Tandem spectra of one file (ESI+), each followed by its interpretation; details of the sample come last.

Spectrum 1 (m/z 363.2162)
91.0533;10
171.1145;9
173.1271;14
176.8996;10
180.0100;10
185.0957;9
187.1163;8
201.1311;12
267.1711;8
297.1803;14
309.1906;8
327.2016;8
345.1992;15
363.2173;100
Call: Best ion formula, uncertain: C21H31O5+. tR 3.7 min.

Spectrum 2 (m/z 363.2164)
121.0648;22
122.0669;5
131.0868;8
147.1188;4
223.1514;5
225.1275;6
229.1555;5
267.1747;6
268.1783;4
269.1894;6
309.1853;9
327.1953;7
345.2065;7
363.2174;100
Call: Composition C21H31O5+; not identified further. tR 3.7 min.

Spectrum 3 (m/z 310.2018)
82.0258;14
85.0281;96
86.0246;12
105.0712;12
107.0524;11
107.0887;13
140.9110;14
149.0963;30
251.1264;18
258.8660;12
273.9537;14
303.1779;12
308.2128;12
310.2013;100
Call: Composition C17H28NO4+; not identified further. tR 3.7 min.

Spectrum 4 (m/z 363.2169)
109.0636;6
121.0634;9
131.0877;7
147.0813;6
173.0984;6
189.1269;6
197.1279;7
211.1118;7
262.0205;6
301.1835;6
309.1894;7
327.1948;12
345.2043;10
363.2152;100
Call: C21H31O5+; most likely C21H30O5 as [M+H]+. No structure assigned. tR 3.7 min.

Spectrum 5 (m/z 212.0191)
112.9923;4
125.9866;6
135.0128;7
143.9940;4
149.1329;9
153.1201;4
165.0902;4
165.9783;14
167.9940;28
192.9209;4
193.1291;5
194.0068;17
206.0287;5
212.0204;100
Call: Composition C9H10NOS2+; not identified further. A better scan would help confirm this. tR 3.9 min.

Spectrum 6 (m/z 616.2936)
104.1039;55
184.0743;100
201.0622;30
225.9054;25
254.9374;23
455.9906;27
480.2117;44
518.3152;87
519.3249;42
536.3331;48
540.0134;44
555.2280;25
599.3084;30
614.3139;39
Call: Neutral losses: H3PO4 to 518.3152. tR 4.0 min.

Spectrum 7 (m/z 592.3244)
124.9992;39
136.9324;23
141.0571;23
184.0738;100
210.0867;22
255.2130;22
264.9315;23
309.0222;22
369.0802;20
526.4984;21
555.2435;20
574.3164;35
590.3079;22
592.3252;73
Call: C28H51NO10P+; most likely C28H50NO10P as [M+H]+. No structure assigned. tR 4.0 min.

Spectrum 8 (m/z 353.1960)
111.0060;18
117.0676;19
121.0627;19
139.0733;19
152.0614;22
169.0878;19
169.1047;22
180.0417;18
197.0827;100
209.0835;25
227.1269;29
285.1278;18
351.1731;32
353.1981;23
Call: Best ion formula, uncertain: C19H29O6+. A better scan would help confirm this. Much of the strong signal is not assigned to this ion. tR 4.0 min.

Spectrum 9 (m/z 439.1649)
180.0809;22 <C13H10N+>
190.0639;12 <C14H8N+>
192.0782;25 <C8H15ClNO2+>
205.0750;13 <C14H9N2+>
206.0824;19 <C14H10N2+•>
207.0915;100 <C14H11N2+>
208.0964;11
235.0979;25 <C14H11N4+>
375.1372;20
403.1432;57 <C22H20ClN6+ (loss of 2 H2O)>
404.1440;17
405.1449;17
421.1529;56 <C22H22ClN6O+ (loss of H2O)>
423.1510;17
Call: C22H24ClN6O2+; most likely C22H23ClN6O2 as [M+H]+. No structure assigned. Likely class: Azoles. Estimated probability 0.95. tR 4.1 min.
Candidates for C22H23ClN6O2 [M+H]+, with the chance of each: CC(O)CCc1nc(Cl)c(CO)n1Cc1ccc(-c2ccccc2-c2nn[nH]n2)cc1 19%; CCCC(O)c1nc(Cl)c(CO)n1Cc1ccc(-c2ccccc2-c2nn[nH]n2)cc1 15%; none of these 66%

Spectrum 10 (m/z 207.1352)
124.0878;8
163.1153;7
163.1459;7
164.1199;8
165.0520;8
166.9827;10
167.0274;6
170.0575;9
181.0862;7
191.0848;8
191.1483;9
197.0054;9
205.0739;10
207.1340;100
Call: Best ion formula, uncertain: C11H20NaO2+. This ion alone may not settle the call. tR 4.1 min.

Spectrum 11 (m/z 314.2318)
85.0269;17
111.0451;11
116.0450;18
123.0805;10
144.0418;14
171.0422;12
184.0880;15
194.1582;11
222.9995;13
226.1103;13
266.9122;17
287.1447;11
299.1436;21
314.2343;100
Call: Small ions: 123.0805 C8H11O+. tR 4.3 min.

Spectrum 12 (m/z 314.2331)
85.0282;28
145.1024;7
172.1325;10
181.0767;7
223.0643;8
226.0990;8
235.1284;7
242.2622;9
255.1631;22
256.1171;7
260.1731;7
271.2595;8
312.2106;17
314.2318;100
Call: Best ion formula, uncertain: C17H32NO4+. A better scan would help confirm this. tR 4.3 min.

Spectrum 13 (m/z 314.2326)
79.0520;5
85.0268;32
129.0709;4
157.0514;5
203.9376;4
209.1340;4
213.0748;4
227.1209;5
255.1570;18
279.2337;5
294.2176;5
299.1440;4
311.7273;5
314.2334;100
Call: Best ion formula, uncertain: C17H32NO4+. tR 4.3 min.

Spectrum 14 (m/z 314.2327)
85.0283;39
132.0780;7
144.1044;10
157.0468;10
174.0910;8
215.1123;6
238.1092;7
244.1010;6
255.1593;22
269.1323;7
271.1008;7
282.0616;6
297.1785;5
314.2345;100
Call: Neutral losses: C3H9N to 255.1593. Small ions: 85.0283 C4H5O2+. tR 4.3 min.

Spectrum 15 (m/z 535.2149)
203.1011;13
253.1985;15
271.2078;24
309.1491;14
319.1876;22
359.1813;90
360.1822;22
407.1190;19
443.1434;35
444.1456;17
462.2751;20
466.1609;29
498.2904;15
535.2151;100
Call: Neutral losses: C6H8O6 to 359.1813. tR 4.3 min.

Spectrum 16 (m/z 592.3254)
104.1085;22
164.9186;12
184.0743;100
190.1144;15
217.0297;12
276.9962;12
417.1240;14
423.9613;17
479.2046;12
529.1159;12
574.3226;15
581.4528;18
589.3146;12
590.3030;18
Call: Best ion formula, uncertain: C28H51NO10P+. tR 4.4 min.

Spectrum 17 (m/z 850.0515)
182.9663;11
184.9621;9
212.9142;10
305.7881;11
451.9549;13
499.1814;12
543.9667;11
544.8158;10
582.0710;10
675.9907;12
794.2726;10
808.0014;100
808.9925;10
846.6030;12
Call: Neutral losses: C3H6 to 808.0014. tR 4.5 min.

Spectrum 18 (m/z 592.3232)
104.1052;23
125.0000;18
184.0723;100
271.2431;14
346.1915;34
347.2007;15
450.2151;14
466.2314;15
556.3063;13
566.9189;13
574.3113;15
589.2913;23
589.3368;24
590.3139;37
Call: C28H51NO10P+; most likely C28H50NO10P as [M+H]+. No structure assigned. tR 4.5 min.

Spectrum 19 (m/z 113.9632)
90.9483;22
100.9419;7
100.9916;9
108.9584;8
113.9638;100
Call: Reads as inorganic or metal-containing ion. Estimated probability 0.65. tR 4.5 min.

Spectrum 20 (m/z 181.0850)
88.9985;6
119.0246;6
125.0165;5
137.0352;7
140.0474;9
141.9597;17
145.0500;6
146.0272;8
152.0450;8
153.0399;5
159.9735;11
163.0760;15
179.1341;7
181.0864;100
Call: Composition C10H13O3+; not identified further. A better scan would help confirm this. tR 4.5 min.

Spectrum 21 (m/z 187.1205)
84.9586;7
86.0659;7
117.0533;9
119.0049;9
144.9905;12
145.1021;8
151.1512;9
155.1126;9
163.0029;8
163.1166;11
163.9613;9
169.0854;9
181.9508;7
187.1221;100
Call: No confident match or formula. tR 4.5 min.

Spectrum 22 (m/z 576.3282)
86.0978;13
107.0837;8
184.0726;100 <C5H15NO4P+>
294.9269;8
337.1403;9 <C14H26O7P+>
349.0481;9
404.8479;9
476.5022;8
540.2939;13
540.3225;11
557.0154;8
558.3078;13
559.3030;8 <C28H48O9P+ (loss of NH3)>
576.3348;12 <C28H51NO9P+ (precursor)>
Call: A weak lead: LPC 20:4;O2, C28H50NO9P, [M+H]+. A better scan would help confirm this. Estimated probability 0.66. tR 4.6 min.

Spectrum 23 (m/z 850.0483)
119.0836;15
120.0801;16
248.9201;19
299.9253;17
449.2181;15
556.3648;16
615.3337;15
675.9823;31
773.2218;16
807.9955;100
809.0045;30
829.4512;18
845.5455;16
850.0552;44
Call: Small ions: 120.0801 C8H10N+. Often a marker: 120.0801 (phenylalanine immonium); isomers are possible. tR 4.6 min.

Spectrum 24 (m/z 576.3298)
104.1037;14
184.0726;100 <C5H15NO4P+>
191.0280;6
341.2365;5
408.1725;6
408.9418;5
536.7239;5
540.3036;14
541.3076;7
556.3274;6
558.3372;12
559.3358;10
573.2672;5
576.3253;18 <C28H51NO9P+ (precursor)>
Call: Best ion formula, uncertain: C28H51NO9P+. Estimated probability 0.57. tR 4.6 min.

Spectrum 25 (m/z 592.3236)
104.1058;53 <C5H14NO+>
124.9999;20 <C2H6O4P+>
138.0531;69
143.0727;9
147.1165;12 <C11H15+>
168.0671;25
184.0719;67 <C5H15NO4P+>
186.0737;11
204.0860;100 <C8H14NO5+>
222.0923;16
342.9669;10
397.2039;11
413.1624;9
546.3115;12
Call: Best ion formula, uncertain: C28H51NO10P+. Estimated probability 0.64. tR 4.6 min.
Candidates for C28H50NO10P [M+H]+, with the chance of each: 2-(prostaglandin H2)-glycero-3-phosphocholine, CCCCCC(O)C=CC1C2CC(OO2)C1CC=CCCCC(=O)OC(CO)COP(=O)([O-])OCC[N+](C)(C)C 39%; 2-(prostaglandin E2)-glycero-3-phosphocholine, CCCCCC(O)C=CC1C(O)CC(=O)C1CC=CCCCC(=O)OC(CO)COP(=O)([O-])OCC[N+](C)(C)C 19%; none of these 42%

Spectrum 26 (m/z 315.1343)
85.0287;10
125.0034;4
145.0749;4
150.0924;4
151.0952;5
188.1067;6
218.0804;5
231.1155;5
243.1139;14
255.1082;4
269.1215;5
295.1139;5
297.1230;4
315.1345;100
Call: Best ion formula, uncertain: C17H19N2O4+. A better scan would help confirm this. tR 4.6 min.

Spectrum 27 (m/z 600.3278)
86.0958;19 <C5H12N+>
99.9861;8
104.1057;25
184.0733;100 <C5H15NO4P+>
204.0815;13
416.2464;10 <C25H37O3P+•>
472.2520;9
525.3091;9
564.3088;56 <C30H47NO7P+ (loss of 2 H2O)>
565.3211;21
582.3207;44
583.3243;28 <C30H50NO8P+•>
584.3380;11
598.3032;21
Call: Best ion formula, uncertain: C30H51NO9P+. Likely class: Glycerophospholipids. Estimated probability 0.53. tR 4.6 min.

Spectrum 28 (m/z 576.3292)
104.1045;7
184.0730;100 <C5H15NO4P+>
185.0775;10
249.0253;6
296.0096;6
377.1703;7 <C17H30O7P+>
408.1742;9
540.3097;25
541.3224;10
556.2985;13
558.3172;22 <C28H49NO8P+ (loss of H2O)>
559.3344;13
574.3188;6
576.3347;9 <C28H51NO9P+ (precursor)>
Call: C28H51NO9P+; most likely C28H50NO9P as [M+H]+. No structure assigned. Estimated probability 0.73. tR 4.6 min.

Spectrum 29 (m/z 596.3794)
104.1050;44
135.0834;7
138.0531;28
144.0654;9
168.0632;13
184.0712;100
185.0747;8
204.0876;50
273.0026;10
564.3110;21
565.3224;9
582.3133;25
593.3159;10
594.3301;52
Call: Small ions: 144.0654 C6H10NO3+. tR 4.6 min.

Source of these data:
Organism or sample type: Homo sapiens
Acquired on: maXis 4G
Preparation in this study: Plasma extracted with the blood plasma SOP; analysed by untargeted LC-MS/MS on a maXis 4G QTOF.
Material: blood plasma
Clinical group: liver cirrhosis
Title: Nobel twin study blood plasma
